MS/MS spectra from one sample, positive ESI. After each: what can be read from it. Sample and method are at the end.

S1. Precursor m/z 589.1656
579.8582 ... 140
515.6779 ... 131
350.0766 ... 1009
346.9945 ... 128
332.0652 ... 457
315.0668 ... 970
314.0646 ... 10000 [C11H17KNO7+]
278.0549 ... 604
275.9973 ... 110
260.0449 ... 1157 [C12H8N2O5+•]
242.0353 ... 222
200.0238 ... 167
195.0779 ... 163
187.0616 ... 201
163.0611 ... 155
154.0862 ... 108
137.0602 ... 250
129.1029 ... 1028 [C6H13N2O+]
129.0668 ... 116
127.0392 ... 188
109.0288 ... 294
97.0293 ... 133
86.0972 ... 878 [C5H12N+]
85.0293 ... 246
84.0816 ... 947 [C5H10N+]
84.0449 ... 172
72.0815 ... 193
69.0340 ... 112
Interpretation: Tentative composition C22H34KN2O14+. This ion alone may not settle the call. Estimated probability 0.88. RT 121 s.

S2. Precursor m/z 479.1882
479.1882 ... 230 [precursor]
276.1092 ... 409 [C11H18NO7+]
205.0909 ... 809
204.0873 ... 7349 [C8H14NO5+]
187.0800 ... 173
186.0767 ... 1946 [C8H12NO4+]
169.0697 ... 211
168.0661 ... 2021 [C8H10NO3+]
145.0690 ... 191
144.0660 ... 2341 [C6H10NO3+]
139.0590 ... 886
138.0554 ... 10000 [C7H8NO2+]
127.0591 ... 180
127.0397 ... 199
126.0555 ... 2656 [C6H8NO2+]
109.0291 ... 352
99.0449 ... 123
98.0608 ... 692 [C5H8NO+]
97.0291 ... 231
96.0451 ... 854 [C5H6NO+]
84.0452 ... 1066 [C4H6NO+]
81.0342 ... 216
69.0344 ... 128
60.0453 ... 104
Interpretation: [M+H-H2O]+ of C19H32N2O13; probably (NAG)(NAM)-None, CC(=O)NC1C(OC2C(CO)OC(O)C(NC(C)=O)C2OC(C)C(=O)O)OC(CO)C(O)C1O or a near isomer. Likely class: Organooxygen compounds. Estimated probability 0.81. RT 123 s.
Possible structures (probability): (NAG)(NAM)-None, CC(=O)NC1C(OC2C(CO)OC(O)C(NC(C)=O)C2OC(C)C(=O)O)OC(CO)C(O)C1O as [M+H-H2O]+, p=24%; (NAG)(anNAM)-None, CC(=O)NC1C(OC2C3COC(O3)C(NC(C)=O)C2OC(C)C(=O)O)OC(CO)C(O)C1O as [M+H]+, p=7%; beta-MurNAc-(1->4)-GlcpNAc, CC(=O)NC1C(O)OC(CO)C(OC2OC(CO)C(O)C(OC(C)C(=O)O)C2NC(C)=O)C1O as [M+H-H2O]+, p=7%; CC(=O)NC1C(OC(=O)C(C)OC2C(O)C(CO)OC(O)C2NC(C)=O)OC(CO)C(O)C1O as [M+H-H2O]+, p=3%; something else, p=59%

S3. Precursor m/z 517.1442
517.1429 ... 10000 [precursor]
201.1242 ... 204 [C9H17N2O3+]
197.1303 ... 56 [C10H17N2O2+]
173.1293 ... 303 [C8H17N2O2+]
167.8594 ... 51
167.0707 ... 661 [C9H11O3+]
147.1131 ... 95 [C6H15N2O2+]
143.1181 ... 215 [C7H15N2O+]
143.0829 ... 52 [C6H11N2O2+]
130.0874 ... 73 [C6H12NO2+]
129.1028 ... 1122 [C6H13N2O+]
107.0500 ... 75 [C7H7O+]
86.0972 ... 356 [C5H12N+]
84.0816 ... 801 [C5H10N+]
84.0451 ... 85 [C4H6NO+]
74.0607 ... 66 [C3H8NO+]
72.0816 ... 376 [C4H10N+]
70.0659 ... 264 [C4H8N+]
Interpretation: Tentative composition C19H30KN2O12+. This ion alone may not settle the call. Estimated probability 0.90. RT 125 s.

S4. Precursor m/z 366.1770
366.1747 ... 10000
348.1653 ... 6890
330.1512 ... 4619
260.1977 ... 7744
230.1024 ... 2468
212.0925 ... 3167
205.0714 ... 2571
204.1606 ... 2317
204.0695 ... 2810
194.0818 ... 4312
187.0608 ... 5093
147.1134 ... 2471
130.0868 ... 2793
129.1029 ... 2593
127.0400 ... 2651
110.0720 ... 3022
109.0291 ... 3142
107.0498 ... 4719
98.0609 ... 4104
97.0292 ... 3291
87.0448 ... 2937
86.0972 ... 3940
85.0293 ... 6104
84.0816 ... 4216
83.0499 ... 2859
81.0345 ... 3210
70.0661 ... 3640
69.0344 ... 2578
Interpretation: By mass alone: 147.1134 C6H15N2O2+, 130.0868 C6H12NO2+, 129.1029 C6H13N2O+, 127.0400 C6H7O3+, 110.0720 C5H8N3+, 109.0291 C6H5O2+, 107.0498 C7H7O+, 98.0609 C5H8NO+, 97.0292 C5H5O2+, 87.0448 C4H7O2+, 86.0972 C5H12N+, 85.0293 C4H5O2+, 84.0816 C5H10N+, 83.0499 C5H7O+, 69.0344 C4H5O+. Commonly read as 110.0720 (histidine immonium), 86.0972 (leucine or isoleucine immonium), 84.0816 (lysine or pipecolate immonium), though other structures fit. RT 124 s.

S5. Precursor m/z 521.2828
521.2884 ... 908 [precursor]
503.2690 ... 717
468.2532 ... 939
467.2521 ... 2930 [C22H35N4O7+ (3 H2O lost)]
438.2419 ... 441
437.2422 ... 2485 [C21H33N4O6+ (CH8O4 lost)]
325.1140 ... 3823 [C12H21O10+]
321.1821 ... 782
293.1873 ... 1477 [C16H25N2O3+]
263.1770 ... 1848 [C15H23N2O2+]
230.1393 ... 1693 [C11H20NO4+]
198.1131 ... 947 [C10H16NO3+]
194.1182 ... 1388 [C11H16NO2+]
180.1021 ... 693 [C10H14NO2+]
164.1080 ... 1324 [C10H14NO+]
163.0606 ... 10000 [C6H11O5+]
150.0919 ... 753 [C9H12NO+]
147.0769 ... 1069 [C5H11N2O3+]
145.0501 ... 3411 [C6H9O4+]
130.0504 ... 896 [C5H8NO3+]
127.0396 ... 3064 [C6H7O3+]
97.0291 ... 726 [C5H5O2+]
91.0396 ... 1006 [C3H7O3+]
86.0971 ... 1182 [C5H12N+]
85.0292 ... 7358 [C4H5O2+]
72.0815 ... 820 [C4H10N+]
70.0659 ... 748 [C4H8N+]
69.0342 ... 1214 [C4H5O+]
Interpretation: Tentative composition C22H41N4O10+. Estimated probability 0.59. RT 125 s.

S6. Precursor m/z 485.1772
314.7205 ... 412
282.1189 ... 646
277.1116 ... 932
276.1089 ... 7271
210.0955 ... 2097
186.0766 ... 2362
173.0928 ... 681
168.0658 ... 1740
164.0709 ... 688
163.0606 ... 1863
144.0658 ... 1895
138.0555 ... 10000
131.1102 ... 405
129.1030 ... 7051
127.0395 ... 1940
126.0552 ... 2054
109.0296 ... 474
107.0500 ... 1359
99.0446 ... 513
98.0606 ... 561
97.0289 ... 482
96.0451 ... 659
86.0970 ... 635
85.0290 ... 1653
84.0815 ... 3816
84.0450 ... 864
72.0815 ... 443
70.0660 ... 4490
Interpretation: By mass alone: 173.0928 C7H13N2O3+, 138.0555 C7H8NO2+, 129.1030 C6H13N2O+, 127.0395 C6H7O3+, 126.0552 C6H8NO2+, 107.0500 C7H7O+, 99.0446 C5H7O2+, 98.0606 C5H8NO+, 96.0451 C5H6NO+, 86.0970 C5H12N+, 85.0290 C4H5O2+, 84.0815 C5H10N+, 84.0450 C4H6NO+, 70.0660 C4H8N+. Commonly read as 84.0815 (lysine or pipecolate immonium), 70.0660 (proline immonium), though other structures fit. RT 125 s.

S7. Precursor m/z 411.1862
411.1853 ... 10000 [precursor]
394.2089 ... 3477
393.1683 ... 252
296.0944 ... 1707
295.0909 ... 8491 [C11H16N2NaO6+]
277.0801 ... 1119
253.0802 ... 1208
251.1008 ... 347
250.0885 ... 334
249.0853 ... 2271
232.1550 ... 4734 [C11H22NO4+]
231.0771 ... 296
224.1085 ... 404
223.1058 ... 3123
214.1444 ... 717 [C11H20NO3+]
181.0946 ... 677 [C4H13N4O4+]
176.0926 ... 637 [C7H14NO4+]
165.0636 ... 374
140.0880 ... 264
139.0847 ... 4309 [C5H12N2NaO+]
137.0714 ... 402 [C7H9N2O+]
136.0622 ... 506 [C4H10NO4+]
127.0401 ... 455 [C6H7O3+]
100.1127 ... 345 [C6H14N+]
97.0290 ... 355 [C5H5O2+]
85.0291 ... 1027 [C4H5O2+]
70.0659 ... 607 [C4H8N+]
69.0345 ... 524 [C4H5O+]
Interpretation: Likely formula C16H28N4O7 ([M+Na]+, ion C16H28N4NaO7+). Estimated probability 0.77. RT 121 s.
Possible structures for C16H28N4O7 [M+Na]+ (probability): CC(=O)NCCCNC(=O)CC(O)(CC(=O)NCCCNC(C)=O)C(=O)O (in silico), p=13%; O=CNCCCCNC(=O)CC(O)(CC(=O)NCCCCNC=O)C(=O)O (in silico), p=3%; something else, p=84%

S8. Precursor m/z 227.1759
227.1758 ... 1168 [precursor]
210.1102 ... 347
210.0766 ... 454
209.1656 ... 250
209.0936 ... 251
192.1026 ... 174
191.0822 ... 179
182.0820 ... 695
168.0661 ... 479
167.0708 ... 1113
164.0711 ... 348
142.0502 ... 389
140.0709 ... 222
138.0553 ... 170
136.0762 ... 362
126.0559 ... 160
124.0763 ... 1036 [C7H10NO+]
115.0873 ... 241
114.0555 ... 190
100.1128 ... 498 [C6H14N+]
98.0609 ... 209
96.0815 ... 485 [C6H10N+]
96.0451 ... 279
85.0848 ... 585
84.0816 ... 10000 [C5H10N+]
84.0452 ... 209
70.0660 ... 642 [C4H8N+]
58.0659 ... 219
Interpretation: Likely formula C12H22N2O2 ([M+H]+, ion C12H23N2O2+). Estimated probability 0.86. RT 124 s.

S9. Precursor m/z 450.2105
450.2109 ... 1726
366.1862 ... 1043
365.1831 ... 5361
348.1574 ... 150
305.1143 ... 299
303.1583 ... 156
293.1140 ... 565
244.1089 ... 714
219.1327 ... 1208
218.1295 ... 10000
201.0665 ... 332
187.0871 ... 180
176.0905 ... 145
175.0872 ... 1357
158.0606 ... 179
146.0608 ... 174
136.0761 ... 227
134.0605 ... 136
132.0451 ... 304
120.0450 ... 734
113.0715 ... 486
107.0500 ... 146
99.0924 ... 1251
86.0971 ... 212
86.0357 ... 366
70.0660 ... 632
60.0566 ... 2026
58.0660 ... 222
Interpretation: By mass alone: 99.0924 C5H11N2+, 70.0660 C4H8N+. RT 123 s.

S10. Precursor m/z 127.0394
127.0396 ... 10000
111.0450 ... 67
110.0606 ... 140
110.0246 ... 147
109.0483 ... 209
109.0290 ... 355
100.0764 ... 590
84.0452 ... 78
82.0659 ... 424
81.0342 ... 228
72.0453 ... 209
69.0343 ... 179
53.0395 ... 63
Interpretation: The ion is C6H7O3+. A better scan would help confirm this. RT 126 s.

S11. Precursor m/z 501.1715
501.1692 ... 10000 [precursor]
430.1535 ... 453
429.1495 ... 2202 [C16H26N2NaO10+ (C3H4O2 lost)]
411.1388 ... 126 [C16H24N2NaO9+ (C3H6O3 lost)]
351.1176 ... 105 [C14H20N2NaO7+]
339.1061 ... 217
299.0935 ... 219
298.0907 ... 1084 [C11H17NNaO7+]
274.1893 ... 106
244.0800 ... 390 [C8H15NNaO6+]
227.0728 ... 186
226.0693 ... 1536 [C8H13NNaO5+]
208.0588 ... 356 [C8H11NNaO4+]
203.1037 ... 95 [C8H15N2O4+]
201.1237 ... 114 [C9H17N2O3+]
175.1193 ... 149
138.0554 ... 508 [C7H8NO2+]
137.0602 ... 89 [C8H9O2+]
129.1026 ... 168 [C6H13N2O+]
126.0557 ... 89 [C6H8NO2+]
113.0216 ... 134 [C3H6NaO3+]
96.0451 ... 91 [C5H6NO+]
86.0972 ... 208 [C5H12N+]
84.0816 ... 123 [C5H10N+]
84.0452 ... 107 [C4H6NO+]
83.0112 ... 100 [C2H4NaO2+]
72.0816 ... 289 [C4H10N+]
70.0660 ... 217 [C4H8N+]
Interpretation: Likely (NAG)(anNAM)-None, CC(=O)NC1C(OC2C3COC(O3)C(NC(C)=O)C2OC(C)C(=O)O)OC(CO)C(O)C1O (C19H30N2O12, [M+Na]+). Estimated probability 0.74. RT 123 s.
Possible structures for C19H30N2O12 [M+Na]+ (probability): (NAG)(anNAM)-None, CC(=O)NC1C(OC2C3COC(O3)C(NC(C)=O)C2OC(C)C(=O)O)OC(CO)C(O)C1O, p=74%; something else, p=26%

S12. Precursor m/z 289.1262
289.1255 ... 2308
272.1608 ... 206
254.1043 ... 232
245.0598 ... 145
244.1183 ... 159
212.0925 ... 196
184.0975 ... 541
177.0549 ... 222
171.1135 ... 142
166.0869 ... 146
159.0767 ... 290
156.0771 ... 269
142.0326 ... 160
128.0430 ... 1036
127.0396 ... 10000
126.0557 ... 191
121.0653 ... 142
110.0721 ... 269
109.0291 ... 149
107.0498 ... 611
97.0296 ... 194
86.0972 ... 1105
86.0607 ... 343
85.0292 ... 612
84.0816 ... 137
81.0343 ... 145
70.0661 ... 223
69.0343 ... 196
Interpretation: By mass alone: 107.0498 C7H7O+, 86.0972 C5H12N+, 85.0292 C4H5O2+. RT 124 s.

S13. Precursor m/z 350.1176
350.1165 ... 2257 [precursor]
333.1681 ... 1447
315.1562 ... 1973
307.1310 ... 1298
306.1281 ... 4312 [C15H20N3O2S+ (CO2 lost)]
297.1460 ... 522
267.1349 ... 3508
248.0574 ... 2026
247.0544 ... 10000 [C12H11N2O2S+]
230.1392 ... 746
214.0742 ... 1344 [C12H10N2O2+•]
212.1287 ... 474
189.1241 ... 487
181.0148 ... 348
180.0120 ... 3186 [C8H6NO2S+]
164.1075 ... 1394 [C10H14NO+]
154.0501 ... 423 [C7H8NO3+]
153.0010 ... 898 [C7H5O2S+]
127.0394 ... 276
107.0499 ... 618 [C7H7O+]
97.0291 ... 256
86.0972 ... 1882 [C5H12N+]
85.0294 ... 439 [C4H5O2+]
84.0816 ... 727 [C5H10N+]
81.0454 ... 324
81.0342 ... 413 [C5H5O+]
70.0659 ... 497 [C4H8N+]
69.0342 ... 331
Interpretation: Tentative composition C16H20N3O4S+. Estimated probability 0.65. RT 121 s.

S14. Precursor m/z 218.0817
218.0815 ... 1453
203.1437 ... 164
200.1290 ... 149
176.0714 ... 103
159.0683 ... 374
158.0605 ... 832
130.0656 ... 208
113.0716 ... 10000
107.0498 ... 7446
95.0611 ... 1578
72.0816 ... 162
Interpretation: The ion is C12H12NO3+. Much of the strong signal is not assigned to this ion. RT 124 s.

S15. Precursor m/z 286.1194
286.1190 ... 1906 [precursor]
270.0985 ... 113
269.1132 ... 149
226.1082 ... 107
166.0617 ... 182
130.0868 ... 198
122.0687 ... 1063
121.0653 ... 10000 [C8H9O+]
107.0498 ... 355
103.0549 ... 472 [C8H7+]
94.0658 ... 125
93.0706 ... 789 [C7H9+]
91.0549 ... 384
70.0659 ... 123
Interpretation: Tentative composition C15H16N3O3+. Estimated probability 0.86. RT 125 s.

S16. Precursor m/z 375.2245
375.2246 ... 2242 [precursor]
358.1451 ... 640
286.1192 ... 1362
244.1307 ... 838 [C10H18N3O4+]
244.1082 ... 822
230.0930 ... 511
226.1197 ... 554 [C10H16N3O3+]
218.0816 ... 831
214.1081 ... 10000 [C10H16NO4+]
213.1608 ... 1132 [C11H21N2O2+]
196.0974 ... 2891 [C10H14NO3+]
185.1646 ... 844
178.0864 ... 1503 [C10H12NO2+]
168.1021 ... 515 [C9H14NO2+]
166.0871 ... 645 [C9H12NO2+]
163.0719 ... 494 [C5H11N2O4+]
150.0916 ... 491 [C9H12NO+]
137.0600 ... 537 [C8H9O2+]
136.0764 ... 786 [C8H10NO+]
129.1028 ... 2976 [C6H13N2O+]
122.0970 ... 462 [C8H12N+]
107.0501 ... 1141 [C7H7O+]
100.1130 ... 629 [C6H14N+]
86.0972 ... 4448 [C5H12N+]
85.0290 ... 574 [C4H5O2+]
84.0817 ... 2896 [C5H10N+]
72.0816 ... 1339 [C4H10N+]
70.0660 ... 1687 [C4H8N+]
Interpretation: Tentative composition C16H31N4O6+. This spectrum alone may not be enough to confirm it. Estimated probability 0.76. RT 124 s.

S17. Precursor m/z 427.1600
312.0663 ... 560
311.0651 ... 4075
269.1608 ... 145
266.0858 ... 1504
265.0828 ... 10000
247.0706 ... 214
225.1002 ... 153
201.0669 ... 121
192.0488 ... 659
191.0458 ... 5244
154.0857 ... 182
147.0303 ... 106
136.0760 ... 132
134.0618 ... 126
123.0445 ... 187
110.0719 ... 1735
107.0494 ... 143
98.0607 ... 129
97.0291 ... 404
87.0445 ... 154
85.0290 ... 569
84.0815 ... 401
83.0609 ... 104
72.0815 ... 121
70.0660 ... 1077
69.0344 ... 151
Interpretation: By mass alone: 110.0719 C5H8N3+, 85.0290 C4H5O2+. Commonly read as 110.0719 (histidine immonium), though other structures fit. RT 122 s.

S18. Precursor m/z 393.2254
393.2260 ... 10000 [precursor]
376.1588 ... 120
358.1886 ... 237
305.1622 ... 332 [C15H21N4O3+ (C3H8N2O lost)]
219.1138 ... 267
192.1220 ... 123
191.1186 ... 1877 [C11H15N2O+]
190.0980 ... 835 [C10H12N3O+]
176.1230 ... 122
175.1195 ... 3000 [C6H15N4O2+]
158.0928 ... 1070 [C6H12N3O2+]
149.0246 ... 126
138.0554 ... 113
137.0602 ... 115
130.0979 ... 388 [C5H12N3O+]
121.0848 ... 646
120.0814 ... 7729 [C8H10N+]
116.0713 ... 1235 [C5H10NO2+]
115.0875 ... 450 [C5H11N2O+]
114.1029 ... 132
112.0876 ... 539 [C5H10N3+]
107.0498 ... 146
100.0765 ... 285
97.0292 ... 137
81.0342 ... 117
72.0814 ... 269
70.0660 ... 2600 [C4H8N+]
60.0566 ... 978
Interpretation: Tentatively Ala-Phe-Arg, CC(N)C(=O)NC(Cc1ccccc1)C(=O)NC(CCCN=C(N)N)C(=O)O or a related isomer (C18H28N6O4, [M+H]+). Likely class: Polypeptides. Estimated probability 0.52. RT 125 s.
Possible structures for C18H28N6O4 [M+H]+ (probability): Ala-Phe-Arg, CC(N)C(=O)NC(Cc1ccccc1)C(=O)NC(CCCN=C(N)N)C(=O)O, p=35%; Phe-Ala-Arg, CC(NC(=O)C(N)Cc1ccccc1)C(=O)NC(CCCNC(=N)N)C(=O)O, p=13%; something else, p=52%

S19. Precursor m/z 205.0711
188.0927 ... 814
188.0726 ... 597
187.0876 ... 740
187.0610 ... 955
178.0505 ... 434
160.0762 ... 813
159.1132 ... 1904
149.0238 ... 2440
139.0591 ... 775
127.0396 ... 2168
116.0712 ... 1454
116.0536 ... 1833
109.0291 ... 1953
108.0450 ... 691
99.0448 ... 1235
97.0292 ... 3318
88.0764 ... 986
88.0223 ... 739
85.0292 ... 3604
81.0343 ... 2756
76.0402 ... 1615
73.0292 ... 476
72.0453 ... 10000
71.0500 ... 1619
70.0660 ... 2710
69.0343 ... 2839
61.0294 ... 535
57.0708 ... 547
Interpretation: By mass alone: 127.0396 C6H7O3+, 108.0450 C6H6NO+, 99.0448 C5H7O2+, 97.0292 C5H5O2+, 85.0292 C4H5O2+, 81.0343 C5H5O+, 76.0402 C2H6NO2+, 72.0453 C3H6NO+, 71.0500 C4H7O+, 69.0343 C4H5O+. RT 123 s.

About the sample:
Species: Cyrtopodium glutiniferum
MS platform: Q Exactive Plus
Preparation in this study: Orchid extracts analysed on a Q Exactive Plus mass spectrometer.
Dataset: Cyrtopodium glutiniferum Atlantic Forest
